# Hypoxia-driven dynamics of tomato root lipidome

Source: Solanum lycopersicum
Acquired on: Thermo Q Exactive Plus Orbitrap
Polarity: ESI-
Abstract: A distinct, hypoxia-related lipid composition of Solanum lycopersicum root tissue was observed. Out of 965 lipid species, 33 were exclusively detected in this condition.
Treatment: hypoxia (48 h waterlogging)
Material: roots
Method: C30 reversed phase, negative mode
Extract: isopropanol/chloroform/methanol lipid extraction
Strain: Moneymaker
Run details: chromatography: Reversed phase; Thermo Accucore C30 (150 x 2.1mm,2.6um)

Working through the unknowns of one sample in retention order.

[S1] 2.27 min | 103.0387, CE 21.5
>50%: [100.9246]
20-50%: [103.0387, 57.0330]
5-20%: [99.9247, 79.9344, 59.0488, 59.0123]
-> No confident match or formula. The spectrum may be mixed.

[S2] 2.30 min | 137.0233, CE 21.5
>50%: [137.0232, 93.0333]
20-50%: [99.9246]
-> Reads as inorganic or metal-containing ion. A better scan would help confirm this. The spectrum may be mixed.

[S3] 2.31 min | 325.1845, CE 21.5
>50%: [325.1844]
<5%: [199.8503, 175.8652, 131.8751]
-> The ion is C18H29O3S-. A better scan would help confirm this.
